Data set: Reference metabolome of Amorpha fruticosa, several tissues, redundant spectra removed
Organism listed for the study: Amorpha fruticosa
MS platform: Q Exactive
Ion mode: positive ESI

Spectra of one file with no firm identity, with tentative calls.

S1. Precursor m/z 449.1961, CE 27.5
91.055 31 C7H7+
131.086 38 C10H11+
135.081 51 C9H11O+
143.085 33 C11H11+
151.039 269 C8H7O3+
161.060 40 C10H9O2+
189.055 56 C11H9O3+
203.070 44 C12H11O3+
207.065 47 C11H11O4+
213.127 40 C15H17O+
267.101 49 C17H15O3+
287.055 125 C15H11O6+
299.055 46 C16H11O6+
319.133 37 C21H19O3+
371.164 37 C25H23O3+
389.175 504 C25H25O4+
417.169 83 C26H25O5+
449.196 999 precursor
Ion C27H29O6+, likely [M+H]+ of C27H28O6; structure open. Estimated probability 0.81.

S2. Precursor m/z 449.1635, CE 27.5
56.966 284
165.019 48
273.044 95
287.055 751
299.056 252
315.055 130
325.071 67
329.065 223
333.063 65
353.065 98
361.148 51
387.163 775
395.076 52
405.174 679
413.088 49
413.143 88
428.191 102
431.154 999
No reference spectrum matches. Formula candidates: C21H23F2N4O5+ (score 0.26, explains 64%). Precursor loses H2O to 431.154, CO2 to 405.174.

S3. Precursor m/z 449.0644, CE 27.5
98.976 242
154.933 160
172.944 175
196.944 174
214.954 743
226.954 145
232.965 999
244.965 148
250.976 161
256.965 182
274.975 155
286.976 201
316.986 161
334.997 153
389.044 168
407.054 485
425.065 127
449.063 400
Likely inorganic or metal-containing ion. Estimated probability 0.65.

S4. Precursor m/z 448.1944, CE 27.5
111.056 65 C5H7N2O+
120.045 169 C7H6NO+
126.066 109 C5H8N3O+
132.045 233 C8H6NO+
134.060 96 C8H8NO+
151.062 105 C6H7N4O+
154.086 107 C8H12NO2+
202.098 165 C11H12N3O+
230.092 98 C12H12N3O2+
232.108 47 C12H14N3O2+
242.093 43 C13H12N3O2+
257.104 49 C13H13N4O2+
259.119 828 C13H15N4O2+
284.114 94 C14H14N5O2+
301.141 96 C14H17N6O2+
302.125 290 C14H16N5O3+
406.172 142 C18H24N5O6+
448.194 999 precursor
[M+H]+ of C19H25N7O6; a weak lead is NC1=NC2NCC(CNc3ccc(C(=O)NC(CCC(=O)O)C(=O)O)cc3)NC2C(=O)N1 or something close to it. Estimated probability 0.51.
Structure candidates for C19H25N7O6 [M+H]+, most likely first: NC1=NC2NCC(CNc3ccc(C(=O)NC(CCC(=O)O)C(=O)O)cc3)NC2C(=O)N1: 37%; other: 63%

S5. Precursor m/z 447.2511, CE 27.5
55.055 144 C4H7+
67.055 591 C5H7+
69.071 151 C5H9+
79.055 297 C6H7+
81.071 591 C6H9+
91.055 324 C7H7+
93.071 391 C7H9+
95.086 439 C7H11+
105.070 173 C8H9+
107.086 176 C8H11+
109.102 227 C8H13+
113.000 999 CH6O4P+
119.086 152 C9H11+
121.102 202 C9H13+
169.026 216 C4H10O5P+
261.223 194 C18H29O+
295.061 620
335.258 829 C21H35O3+
Ion formula probably C22H40O7P+. Estimated probability 0.54.
Structure candidates for C22H39O7P [M+H]+, most likely first: CCC=CCC=CCC=CCCCCCCCC(=O)OCC(O)COP(=O)(O)OC (in silico): 17%; other: 83%

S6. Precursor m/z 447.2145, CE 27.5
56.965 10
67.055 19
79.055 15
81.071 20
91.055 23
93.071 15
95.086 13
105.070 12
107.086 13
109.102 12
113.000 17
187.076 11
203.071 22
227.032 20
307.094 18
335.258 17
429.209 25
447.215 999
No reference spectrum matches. Formula: undetermined. Fragments with one fitting formula: 109.102 C8H13+, 107.086 C8H11+, 105.070 C8H9+.

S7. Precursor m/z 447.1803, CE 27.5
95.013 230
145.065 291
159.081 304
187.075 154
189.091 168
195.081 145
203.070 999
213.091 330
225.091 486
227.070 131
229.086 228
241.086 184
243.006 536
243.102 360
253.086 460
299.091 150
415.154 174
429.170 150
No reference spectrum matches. Formula: undetermined. Precursor loses H2O to 429.170, CH4O to 415.154. Fragments with one fitting formula: 95.013 C5H3O2+.

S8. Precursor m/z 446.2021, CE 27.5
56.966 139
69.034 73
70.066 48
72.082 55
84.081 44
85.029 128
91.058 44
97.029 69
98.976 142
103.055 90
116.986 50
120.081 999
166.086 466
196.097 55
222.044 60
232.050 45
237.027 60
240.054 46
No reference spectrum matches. Formula: undetermined. Fragments with one fitting formula: 166.086 C9H12NO2+, 120.081 C8H10N+, 103.055 C8H7+, 97.029 C5H5O2+. Often a marker: 120.081 (phenylalanine immonium); isomers are possible.

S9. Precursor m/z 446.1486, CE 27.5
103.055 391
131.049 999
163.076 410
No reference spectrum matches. Formula candidates: C19H28NO9S+ (score 0.76, explains 81%). Under C19H28NO9S+: fragment formulas: 163.076 C10H11O2+, 131.049 C9H7O+, 103.055 C8H7+.

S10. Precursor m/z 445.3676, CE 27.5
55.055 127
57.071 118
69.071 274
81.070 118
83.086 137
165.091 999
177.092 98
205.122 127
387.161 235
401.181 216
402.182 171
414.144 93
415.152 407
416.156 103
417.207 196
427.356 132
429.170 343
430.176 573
Ion formula probably C29H49O3+.

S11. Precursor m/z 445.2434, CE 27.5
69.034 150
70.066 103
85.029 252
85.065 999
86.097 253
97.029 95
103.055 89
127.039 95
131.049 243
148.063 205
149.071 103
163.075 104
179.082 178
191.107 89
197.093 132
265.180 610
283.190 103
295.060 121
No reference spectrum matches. Formula: undetermined. Precursor loses C6H10O5 to 283.190, C6H12O6 to 265.180. Fragments with one fitting formula: 127.039 C6H7O3+, 103.055 C8H7+, 97.029 C5H5O2+.

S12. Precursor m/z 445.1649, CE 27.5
142.078 52
155.086 250 C12H11+
157.101 58 C12H13+
182.073 94
183.080 120 C13H11O+
185.096 217 C13H13O+
197.096 72 C14H13O+
198.068 256 C13H10O2+•
203.071 191 C12H11O3+
210.068 113 C14H10O2+•
211.075 97 C14H11O2+
213.091 999 C14H13O2+
215.107 49 C14H15O2+
225.091 538 C15H13O2+
226.099 215 C15H14O2+•
243.102 765 C15H15O3+
383.127 54
445.165 145 precursor
Ion formula probably C27H25O6+. Estimated probability 0.83.

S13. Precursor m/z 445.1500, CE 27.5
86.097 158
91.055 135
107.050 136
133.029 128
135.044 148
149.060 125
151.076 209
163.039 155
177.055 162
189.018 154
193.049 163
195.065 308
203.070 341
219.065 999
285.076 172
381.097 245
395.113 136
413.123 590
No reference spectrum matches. Formula: undetermined. Precursor loses CH4O to 413.123. Fragments with one fitting formula: 151.076 C9H11O2+, 107.050 C7H7O+, 91.055 C7H7+.

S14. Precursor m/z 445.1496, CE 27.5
69.034 199 C4H5O+
81.071 107 C6H9+
105.070 100 C8H9+
113.000 136
125.024 237 C6H5O3+
145.065 105 C10H9O+
153.018 999 C7H5O4+
173.060 107 C11H9O2+
189.055 113 C11H9O3+
193.050 107 C10H9O4+
203.070 269 C12H11O3+
215.107 111 C14H15O2+
243.102 820 C15H15O3+
255.065 279 C15H11O4+
261.112 457 C15H17O4+
283.061 112 C16H11O5+
333.242 118
413.123 853 C22H21O8+
Ion C23H25O9+, likely [M+H]+ of C23H24O9; structure open. Estimated probability 0.72.

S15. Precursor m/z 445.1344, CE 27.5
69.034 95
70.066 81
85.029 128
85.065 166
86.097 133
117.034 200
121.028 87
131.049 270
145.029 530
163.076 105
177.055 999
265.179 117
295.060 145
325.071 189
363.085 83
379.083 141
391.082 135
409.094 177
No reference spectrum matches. Formula: undetermined.

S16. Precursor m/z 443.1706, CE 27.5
75.045 82 C3H7O2+
79.055 79 C6H7+
81.034 342 C5H5O+
91.055 128 C7H7+
105.070 56 C8H9+
107.050 107 C7H7O+
121.065 354 C8H9O+
135.045 67 C8H7O2+
149.060 730 C9H9O2+
167.071 109 C9H11O3+
177.055 394 C10H9O3+
181.086 196 C10H13O3+
203.070 999 C12H11O3+
209.081 775 C11H13O4+
223.057 87
241.107 342 C12H17O5+
379.118 174 C22H19O6+
411.144 239 C23H23O7+
Ion formula probably C24H27O8+. Estimated probability 0.60.

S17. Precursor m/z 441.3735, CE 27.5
67.055 378 C5H7+
69.071 482 C5H9+
81.071 846 C6H9+
91.055 384 C7H7+
93.071 652 C7H9+
95.086 999 C7H11+
105.070 492 C8H9+
107.086 708 C8H11+
109.102 784 C8H13+
119.086 513 C9H11+
121.101 563 C9H13+
123.117 330 C9H15+
133.101 385 C10H13+
135.117 352 C10H15+
147.117 351 C11H15+
149.133 317 C11H17+
423.365 447
441.376 434 precursor
Ion C30H49O2+, likely [M+H]+ of C30H48O2; structure open. Estimated probability 0.82.
Structure candidates for C30H48O2 [M+H]+, most likely first: allobetulone, CC1(C)CCC23CCC4(C)C(CCC5C6(C)CCC(=O)C(C)(C)C6CCC54C)C2C1OC3: 8%; Canophyllal, CC1C(=O)CCC2C1(C)CCC1C2(C)CCC2(C)C3CC(C)(C)CCC3(C=O)CCC12C: 6%; other: 86%

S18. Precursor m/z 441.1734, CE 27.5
69.034 87 C4H5O+
81.034 158 C5H5O+
81.071 68 C6H9+
85.029 83 C4H5O2+
95.086 79 C7H11+
97.029 87 C5H5O2+
99.045 62 C5H7O2+
109.029 153 C6H5O2+
109.102 87 C8H13+
119.086 76 C9H11+
127.039 289 C6H7O3+
175.148 67 C13H19+
213.040 68 C9H9O6+
287.037 273 C9H12NaO9+
289.053 238 C9H14NaO9+
397.184 169 C18H30NaO8+
423.161 200
441.173 999 precursor
Ion formula probably C19H30NaO10+. Estimated probability 0.57.

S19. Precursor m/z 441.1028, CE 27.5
193.050 999 C10H9O4+
237.144 23
246.149 83
Ion formula probably C19H21O12+. Estimated probability 0.54.

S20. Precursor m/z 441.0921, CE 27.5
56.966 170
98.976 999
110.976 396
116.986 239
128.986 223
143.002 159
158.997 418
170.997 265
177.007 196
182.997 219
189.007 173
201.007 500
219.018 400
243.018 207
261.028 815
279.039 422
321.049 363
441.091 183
Likely metal adduct ion. Estimated probability 0.61.

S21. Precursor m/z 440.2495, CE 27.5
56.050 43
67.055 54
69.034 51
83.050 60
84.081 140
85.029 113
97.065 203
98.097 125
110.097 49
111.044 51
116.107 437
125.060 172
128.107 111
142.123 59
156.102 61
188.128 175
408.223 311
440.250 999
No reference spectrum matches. Formula candidates: C19H38NO10+ (score 0.65, explains 66%). Under C19H38NO10+: peaks explained: 408.223 C18H34NO9+, 188.128 C9H18NO3+, 156.102 C8H14NO2+, 125.060 C7H9O2+, 111.044 C6H7O2+, 97.065 C6H9O+, 85.029 C4H5O2+, 83.050 C5H7O+, 69.034 C4H5O+, 67.055 C5H7+. Precursor loses CH4O to 408.223.

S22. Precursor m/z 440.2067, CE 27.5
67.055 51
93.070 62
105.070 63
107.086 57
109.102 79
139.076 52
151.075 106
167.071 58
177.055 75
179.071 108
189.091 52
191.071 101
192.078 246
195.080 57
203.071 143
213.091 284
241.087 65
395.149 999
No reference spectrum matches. Formula candidates: C25H30NO6+ (score 0.78, explains 86%). The first would be C25H29NO6 as [M+H]+. Under C25H30NO6+: fragment formulas: 395.149 C23H23O6+, 241.087 C15H13O3+, 213.091 C14H13O2+, 203.071 C12H11O3+, 195.080 C14H11O+, 191.071 C11H11O3+, 189.091 C12H13O2+, 179.071 C10H11O3+, 177.055 C10H9O3+, 167.071 C9H11O3+, 151.075 C9H11O2+, 139.076 C8H11O2+, 109.102 C8H13+, 107.086 C8H11+, 105.070 C8H9+, 93.070 C7H9+, 67.055 C5H7+. Precursor loses C2H7N to 395.149.

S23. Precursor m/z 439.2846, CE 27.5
67.055 317 C5H7+
69.071 275 C5H9+
81.071 829 C6H9+
93.070 440 C7H9+
95.086 705 C7H11+
105.070 303 C8H9+
107.050 389 C7H7O+
107.086 509 C8H11+
109.102 819 C8H13+
119.086 294 C9H11+
121.101 328 C9H13+
123.117 374 C9H15+
133.101 271 C10H13+
135.044 999 C8H7O2+
135.117 430 C10H15+
137.060 312 C8H9O2+
163.039 687 C9H7O3+
421.273 271 C28H37O3+
Ion C28H39O4+, likely [M+H]+ of C28H38O4; structure open. Estimated probability 0.78.

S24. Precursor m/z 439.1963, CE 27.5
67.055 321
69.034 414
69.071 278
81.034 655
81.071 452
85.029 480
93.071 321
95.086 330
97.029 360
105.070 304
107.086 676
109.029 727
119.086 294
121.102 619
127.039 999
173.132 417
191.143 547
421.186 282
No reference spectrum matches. Formula candidates: C19H33N2NaO6P+ (score 0.10, explains 68%). Precursor loses H2O to 421.186. Fragments with one fitting formula: 173.132 C13H17+, 127.039 C6H7O3+, 121.102 C9H13+, 119.086 C9H11+, 109.029 C6H5O2+, 107.086 C8H11+, 105.070 C8H9+.

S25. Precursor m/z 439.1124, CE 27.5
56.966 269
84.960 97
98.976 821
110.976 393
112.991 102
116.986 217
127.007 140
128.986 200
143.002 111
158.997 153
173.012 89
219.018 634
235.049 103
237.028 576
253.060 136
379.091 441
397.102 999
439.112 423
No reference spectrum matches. Formula: undetermined. Precursor loses C2H2O to 397.102, C2H4O2 to 379.091.
